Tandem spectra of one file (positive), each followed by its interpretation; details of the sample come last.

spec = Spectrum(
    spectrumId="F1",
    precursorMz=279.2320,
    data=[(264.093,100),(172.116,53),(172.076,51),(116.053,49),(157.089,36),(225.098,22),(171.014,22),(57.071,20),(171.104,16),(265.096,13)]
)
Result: Fragments with one fitting formula: 57.071 C4H9+. No formula scored well. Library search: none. It comes off at 1836 s.

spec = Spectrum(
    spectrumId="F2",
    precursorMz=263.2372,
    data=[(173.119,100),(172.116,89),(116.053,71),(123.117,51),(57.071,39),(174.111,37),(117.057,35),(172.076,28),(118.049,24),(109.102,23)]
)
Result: Composition C18H31O+; not identified further. This scan alone may not settle the call. Some main peaks are unassigned, so the spectrum may be mixed. It comes off at 1836 s.

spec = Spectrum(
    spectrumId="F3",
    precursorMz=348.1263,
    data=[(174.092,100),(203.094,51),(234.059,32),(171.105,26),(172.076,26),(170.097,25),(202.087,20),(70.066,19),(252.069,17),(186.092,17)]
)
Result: Candidate ion formulas, none certain: C18H22NO4S+ 0.79. If right, neutral C18H21NO4S, [M+H]+. Under C18H22NO4S+: fragment formulas: 252.069 C12H14NO3S+, 234.059 C12H12NO2S+, 202.087 C12H12NO2+, 186.092 C12H12NO+, 172.076 C11H10NO+, 70.066 C4H8N+. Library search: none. It comes off at 1836 s.

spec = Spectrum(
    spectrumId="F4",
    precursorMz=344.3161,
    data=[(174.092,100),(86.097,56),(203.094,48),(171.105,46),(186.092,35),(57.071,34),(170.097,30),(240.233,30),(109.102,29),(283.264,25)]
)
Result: Best ion formula, uncertain: C20H42NO3+. It comes off at 1838 s.

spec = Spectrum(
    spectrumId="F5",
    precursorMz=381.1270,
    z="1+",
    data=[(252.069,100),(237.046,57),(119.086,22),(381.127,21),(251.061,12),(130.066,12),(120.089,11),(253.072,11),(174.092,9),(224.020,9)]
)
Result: Fragments with one fitting formula: 130.066 C9H8N+, 119.086 C9H11+. No formula scored well. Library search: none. It comes off at 1838 s.

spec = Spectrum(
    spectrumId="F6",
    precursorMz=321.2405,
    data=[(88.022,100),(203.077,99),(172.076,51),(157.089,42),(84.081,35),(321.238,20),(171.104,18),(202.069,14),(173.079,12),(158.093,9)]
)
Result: Fragments with one fitting formula: 84.081 C5H10N+. Often a marker: 84.081 (lysine or pipecolate immonium); isomers are possible. No formula scored well. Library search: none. It comes off at 1838 s.

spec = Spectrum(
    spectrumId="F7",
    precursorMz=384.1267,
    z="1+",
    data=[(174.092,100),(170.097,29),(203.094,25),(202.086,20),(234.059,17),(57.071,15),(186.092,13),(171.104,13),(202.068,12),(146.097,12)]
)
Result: Fragments with one fitting formula: 146.097 C10H12N+, 57.071 C4H9+. No formula scored well. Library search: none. It comes off at 1838 s.

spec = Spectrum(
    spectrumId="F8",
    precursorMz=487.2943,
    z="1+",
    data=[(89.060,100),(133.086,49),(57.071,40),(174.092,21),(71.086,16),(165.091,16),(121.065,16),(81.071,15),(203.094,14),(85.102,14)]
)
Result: Fragments with one fitting formula: 121.065 C8H9O+, 89.060 C4H9O2+, 85.102 C6H13+, 81.071 C6H9+, 71.086 C5H11+, 57.071 C4H9+. Often a marker: 89.060 (polyethylene glycol unit); isomers are possible. No formula scored well. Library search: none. It comes off at 1839 s.

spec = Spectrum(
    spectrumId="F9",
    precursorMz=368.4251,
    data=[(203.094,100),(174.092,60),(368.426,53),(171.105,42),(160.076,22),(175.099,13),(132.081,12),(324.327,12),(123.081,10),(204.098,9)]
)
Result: Fragments with one fitting formula: 132.081 C9H10N+, 123.081 C8H11O+. No formula scored well. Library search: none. It comes off at 1839 s.

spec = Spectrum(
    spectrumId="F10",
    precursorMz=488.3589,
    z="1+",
    data=[(89.060,100),(57.071,54,"C4H9+"),(133.086,54),(121.065,39,"C8H9O+"),(165.091,34,"C10H13O2+"),(277.217,29),(233.191,22,"C16H25O+"),(174.092,16),(209.117,12,"C12H17O3+"),(147.081,11,"C10H11O+")]
)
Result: [M+NH4]+ of C26H46O7; a weak lead is CC(C)(C)CC(C)(C)c1ccc(OCCOCCOCCOCCOCCOCCO)cc1 or something close to it. Likely class: Benzene and substituted derivatives. Estimated probability 0.52. It comes off at 1840 s.
Ranked candidates for C26H46O7 [M+NH4]+: 0.44 CC(C)(C)CC(C)(C)c1ccc(OCCOCCOCCOCCOCCOCCO)cc1 | 0.56 none of these

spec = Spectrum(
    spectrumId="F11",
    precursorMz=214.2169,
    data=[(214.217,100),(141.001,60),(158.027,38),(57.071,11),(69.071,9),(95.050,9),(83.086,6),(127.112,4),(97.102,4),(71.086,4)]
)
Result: Best ion formula, uncertain: C13H28NO+. The call may need more than this one scan. It comes off at 1840 s.

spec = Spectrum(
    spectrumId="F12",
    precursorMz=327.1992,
    data=[(98.985,100),(109.102,72,"C8H13+"),(57.071,68,"C4H9+"),(174.092,64),(203.095,58),(185.027,52,"C8H9O3S+ (loss of C10H22)"),(172.076,50),(186.092,49),(71.086,41,"C5H11+"),(91.055,38,"C7H7+")]
)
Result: Best ion formula, uncertain: C18H31O3S+. Estimated probability 0.66. It comes off at 1840 s.
Ranked candidates for C18H30O3S [M+H]+: 0.23 2-dodecylbenzenesulfonic acid, CCCCCCCCCCCCc1ccccc1S(=O)(=O)O | 0.05 Dodecylbenzenesulfonic acid, CCCCCCCCCCCCc1ccc(S(=O)(=O)O)cc1 | 0.72 none of these

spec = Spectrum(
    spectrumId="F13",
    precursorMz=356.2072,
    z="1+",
    data=[(69.034,100,"C4H5O+"),(174.092,78),(253.144,70,"C14H21O4+ (loss of C4H9NO2)"),(203.094,67),(172.076,55,"C11H10NO+ (loss of C7H20O5)"),(57.071,45,"C4H9+"),(109.102,41,"C8H13+"),(81.071,39,"C6H9+"),(171.105,26),(160.076,22,"C10H10NO+ (loss of C8H20O5)")]
)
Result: Best ion formula, uncertain: C18H30NO6+. Estimated probability 0.69. It comes off at 1840 s.
Ranked candidates for C18H26O6 [M+NH4]+: 0.30 Trimethylolpropane trimethacrylate, C=C(C)C(=O)OCC(CC)(COC(=O)C(=C)C)COC(=O)C(=C)C | 0.70 none of these

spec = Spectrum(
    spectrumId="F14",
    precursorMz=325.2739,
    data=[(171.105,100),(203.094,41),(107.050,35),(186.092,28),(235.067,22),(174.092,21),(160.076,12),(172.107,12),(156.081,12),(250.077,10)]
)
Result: Fragments with one fitting formula: 107.050 C7H7O+. No formula scored well. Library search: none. It comes off at 1840 s.

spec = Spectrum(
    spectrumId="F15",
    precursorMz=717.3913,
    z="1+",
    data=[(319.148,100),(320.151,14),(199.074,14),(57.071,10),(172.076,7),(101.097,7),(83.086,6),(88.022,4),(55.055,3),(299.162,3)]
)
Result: Fragments with one fitting formula: 101.097 C6H13O+, 83.086 C6H11+, 57.071 C4H9+. No formula scored well. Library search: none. It comes off at 1841 s.

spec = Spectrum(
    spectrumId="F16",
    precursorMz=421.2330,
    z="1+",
    data=[(146.982,100,"C2H5NaO4P+"),(321.145,100,"C12H27NaO6P+ (loss of C6H12O)"),(421.233,80,"precursor"),(174.092,49),(221.055,36,"C6H15NaO5P+"),(123.081,26,"C8H11O+"),(171.105,25),(203.094,24),(376.259,22),(57.071,20,"C4H9+")]
)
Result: Tentatively Tri(butoxyethyl)phosphate, CCCCOCCOP(=O)(OCCOCCCC)OCCOCCCC (C18H39O7P, [M+Na]+). Likely class: Organic phosphoric acids and derivatives. Estimated probability 0.62. It comes off at 1841 s.
Ranked candidates for C18H39O7P [M+Na]+: 0.69 Tri(butoxyethyl)phosphate, CCCCOCCOP(=O)(OCCOCCCC)OCCOCCCC | 0.04 tris[2-(2-methylpropoxy)ethyl] phosphate, CC(C)COCCOP(=O)(OCCOCC(C)C)OCCOCC(C)C | 0.27 none of these

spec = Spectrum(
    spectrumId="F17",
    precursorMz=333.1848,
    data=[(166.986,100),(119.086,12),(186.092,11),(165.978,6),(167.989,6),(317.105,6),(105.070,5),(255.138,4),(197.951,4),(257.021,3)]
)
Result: Fragments with one fitting formula: 119.086 C9H11+, 105.070 C8H9+. No formula scored well. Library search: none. It comes off at 1841 s.

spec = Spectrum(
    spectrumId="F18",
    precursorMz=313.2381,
    data=[(236.062,100),(251.085,99),(268.264,96),(57.071,50,"C4H9+"),(203.094,49),(95.086,41,"C7H11+"),(174.092,37),(249.222,33,"C17H29O+ (loss of CH2O2 + H2O)"),(71.086,31,"C5H11+"),(109.102,31,"C8H13+")]
)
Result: Best ion formula, uncertain: C18H33O4+. Estimated probability 0.85. It comes off at 1841 s.

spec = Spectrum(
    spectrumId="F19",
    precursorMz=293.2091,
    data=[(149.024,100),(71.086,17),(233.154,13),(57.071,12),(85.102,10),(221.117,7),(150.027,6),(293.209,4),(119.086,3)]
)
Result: Composition C16H30NaO3+; not identified further. This ion alone may not settle the call. It comes off at 1841 s.

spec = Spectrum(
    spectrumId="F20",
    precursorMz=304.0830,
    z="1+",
    data=[(246.041,100,"C13H12NS2+ (loss of C3H6O)"),(172.076,58,"C11H10NO+ (loss of C5H8S2)"),(214.069,44,"C13H12NS+ (loss of C3H6OS)"),(91.055,38,"C7H7+"),(212.238,28),(157.089,23,"C11H11N+•"),(84.081,21,"C5H10N+"),(57.071,21,"C4H9+"),(119.086,15,"C9H11+ (loss of C7H7NOS2)"),(116.053,14,"C5H10NS+ (loss of C11H8OS)")]
)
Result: Best ion formula, uncertain: C16H18NOS2+. Estimated probability 0.57. It comes off at 1842 s.
Ranked candidates for C16H17NOS2 [M+H]+: 0.38 CSc1cc(C)n(-c2ccccc2C)c(=S)c1C(C)=O | 0.62 none of these

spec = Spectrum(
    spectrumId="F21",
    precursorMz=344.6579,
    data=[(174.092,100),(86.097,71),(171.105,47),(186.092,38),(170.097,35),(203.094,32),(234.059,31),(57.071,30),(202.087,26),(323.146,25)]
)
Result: Fragments with one fitting formula: 86.097 C5H12N+, 57.071 C4H9+. Often a marker: 86.097 (leucine or isoleucine immonium); isomers are possible. No formula scored well. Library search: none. It comes off at 1843 s.

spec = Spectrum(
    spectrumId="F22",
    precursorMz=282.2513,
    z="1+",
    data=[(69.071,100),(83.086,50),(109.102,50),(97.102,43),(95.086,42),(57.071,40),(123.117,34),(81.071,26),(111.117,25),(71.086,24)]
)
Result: Composition C18H33O2+; not identified further. Likely class: Fatty Acyls. The selected precursor is its M+1 isotope peak. Estimated probability 0.92. It comes off at 1843 s.

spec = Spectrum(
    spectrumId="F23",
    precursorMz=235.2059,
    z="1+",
    data=[(157.076,100),(186.092,100),(109.102,81,"C8H13+ (loss of C8H14O)"),(95.086,61,"C7H11+ (loss of C9H16O)"),(123.117,44,"C9H15+ (loss of C7H12O)"),(69.071,41,"C5H9+ (loss of C11H18O)"),(57.071,41,"C4H9+ (loss of C12H18O)"),(235.205,40,"precursor"),(81.071,40,"C6H9+ (loss of C10H18O)"),(171.092,38)]
)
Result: Composition C16H27O+; not identified further. Estimated probability 1.00. It comes off at 1843 s.

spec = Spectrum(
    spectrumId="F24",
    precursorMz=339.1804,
    data=[(69.034,100,"C4H5O+"),(253.144,33),(81.071,32,"C6H9+"),(322.035,23),(57.071,22,"C4H9+"),(71.086,15,"C5H11+"),(174.092,12),(109.102,12,"C8H13+"),(95.086,10,"C7H11+"),(121.102,9,"C9H13+")]
)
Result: Tentatively Trimethylolpropane trimethacrylate, C=C(C)C(=O)OCC(CC)(COC(=O)C(=C)C)COC(=O)C(=C)C (C18H26O6, [M+H]+). Estimated probability 0.64. It comes off at 1843 s.
Ranked candidates for C18H26O6 [M+H]+: 0.64 Trimethylolpropane trimethacrylate, C=C(C)C(=O)OCC(CC)(COC(=O)C(=C)C)COC(=O)C(=C)C | 0.14 2,2-bis[[(E)-but-2-enoyl]oxymethyl]butyl (E)-but-2-enoate, CC=CC(=O)OCC(CC)(COC(=O)C=CC)COC(=O)C=CC | 0.04 1,1-bis(2-methylprop-2-enoyloxy)hexyl 2-methylprop-2-enoate, C=C(C)C(=O)OC(CCCCC)(OC(=O)C(=C)C)OC(=O)C(=C)C | 0.04 C=C(C)C(=O)OCC(OC(=O)C(=C)C)(OC(=O)C(=C)C)C(C)(C)C | 0.03 C=C(C)C(=O)OCC(CCC)(COC(=O)C(=C)C)OC(=O)C(=C)C | 0.11 none of these

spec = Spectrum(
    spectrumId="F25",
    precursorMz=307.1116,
    data=[(172.076,100,"C11H10NO+ (loss of C4H9NO2S)"),(119.086,31,"C9H11+ (loss of C6H8N2O3S)"),(292.125,31),(109.102,27,"C8H13+ (loss of C7H6N2O3S)"),(157.089,23,"C11H11N+•"),(307.111,23,"precursor"),(123.117,17,"C9H15+ (loss of C6H4N2O3S)"),(174.092,16),(83.086,16,"C6H11+"),(97.102,16,"C7H13+")]
)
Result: Best ion formula, uncertain: C15H19N2O3S+. Estimated probability 0.75. It comes off at 1843 s.

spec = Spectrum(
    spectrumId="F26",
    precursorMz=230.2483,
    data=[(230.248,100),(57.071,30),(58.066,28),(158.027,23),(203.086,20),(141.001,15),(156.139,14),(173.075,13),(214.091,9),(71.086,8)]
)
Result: Composition C14H32NO+; not identified further. It comes off at 1844 s.

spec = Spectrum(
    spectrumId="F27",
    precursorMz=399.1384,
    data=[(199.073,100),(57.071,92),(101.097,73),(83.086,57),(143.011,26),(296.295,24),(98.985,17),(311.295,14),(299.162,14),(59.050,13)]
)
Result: Fragments with one fitting formula: 101.097 C6H13O+, 83.086 C6H11+, 59.050 C3H7O+, 57.071 C4H9+. No formula scored well. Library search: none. It comes off at 1844 s.

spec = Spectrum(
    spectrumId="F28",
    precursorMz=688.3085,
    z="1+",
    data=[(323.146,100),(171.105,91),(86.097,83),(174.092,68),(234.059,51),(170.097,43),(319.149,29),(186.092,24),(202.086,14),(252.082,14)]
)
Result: Fragments with one fitting formula: 86.097 C5H12N+. No formula scored well. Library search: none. It comes off at 1844 s.

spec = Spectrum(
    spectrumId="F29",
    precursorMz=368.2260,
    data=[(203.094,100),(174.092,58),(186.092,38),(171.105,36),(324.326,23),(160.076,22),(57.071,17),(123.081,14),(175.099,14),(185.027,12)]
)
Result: Fragments with one fitting formula: 123.081 C8H11O+, 57.071 C4H9+. Candidate ion formulas, none certain: C20H34NO3S+ 0.44. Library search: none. It comes off at 1845 s.

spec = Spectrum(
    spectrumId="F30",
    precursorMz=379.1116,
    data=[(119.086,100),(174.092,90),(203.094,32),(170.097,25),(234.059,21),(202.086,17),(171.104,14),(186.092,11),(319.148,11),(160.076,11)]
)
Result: Fragments with one fitting formula: 119.086 C9H11+. No formula scored well. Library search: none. It comes off at 1845 s.

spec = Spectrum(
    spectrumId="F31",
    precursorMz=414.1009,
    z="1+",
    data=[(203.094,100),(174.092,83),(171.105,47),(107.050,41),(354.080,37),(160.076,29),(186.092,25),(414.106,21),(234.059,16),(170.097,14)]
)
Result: Precursor loses C2H4O2 to 354.080. Fragments with one fitting formula: 107.050 C7H7O+. No formula scored well. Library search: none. It comes off at 1845 s.

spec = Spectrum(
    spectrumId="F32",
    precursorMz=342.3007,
    data=[(163.076,100),(105.034,47,"C7H5O+"),(307.264,26,"C20H35O2+ (loss of H2O + NH3)"),(240.233,20,"C15H30NO+ (loss of C5H10O2)"),(109.102,14,"C8H13+"),(123.117,9,"C9H15+"),(88.022,8),(95.086,8,"C7H11+"),(57.071,8,"C4H9+"),(97.102,7,"C7H13+")]
)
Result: Composition C20H40NO3+; not identified further. Estimated probability 0.94. It comes off at 1846 s.

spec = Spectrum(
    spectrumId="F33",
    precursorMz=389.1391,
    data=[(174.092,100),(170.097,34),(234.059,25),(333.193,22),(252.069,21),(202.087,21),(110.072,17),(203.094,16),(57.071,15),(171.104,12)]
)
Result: Fragments with one fitting formula: 110.072 C5H8N3+, 57.071 C4H9+. Often a marker: 110.072 (histidine immonium); isomers are possible. Candidate ion formulas, none certain: C17H21N6O3S+ 0.10. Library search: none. It comes off at 1846 s.

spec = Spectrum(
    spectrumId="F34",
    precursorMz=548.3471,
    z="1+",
    data=[(89.060,100,"C4H9O2+"),(133.086,46,"C6H13O3+"),(57.071,37,"C4H9+"),(71.086,28,"C5H11+"),(85.102,19,"C6H13+"),(69.071,12,"C5H9+"),(177.113,10,"C8H17O4+"),(81.071,10,"C6H9+"),(95.086,10,"C7H11+"),(83.086,9,"C6H11+")]
)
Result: [M+NH4]+ of C24H50O10S; a weak lead is CCCCCCCCCCCCOCCOCCOCCOCCOCCOCCOS(=O)(=O)O or something close to it. Likely class: Organic sulfuric acids and derivatives. Estimated probability 0.58. It comes off at 1847 s.
Ranked candidates for C24H50O10S [M+NH4]+: 0.58 CCCCCCCCCCCCOCCOCCOCCOCCOCCOCCOS(=O)(=O)O | 0.42 none of these

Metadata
Source given for the study: environmental samples
Study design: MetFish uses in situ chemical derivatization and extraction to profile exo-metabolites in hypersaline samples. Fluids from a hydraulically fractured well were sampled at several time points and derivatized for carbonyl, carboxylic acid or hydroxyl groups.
Material: fracking fluid
Method: amino acid targeted analysis
Title: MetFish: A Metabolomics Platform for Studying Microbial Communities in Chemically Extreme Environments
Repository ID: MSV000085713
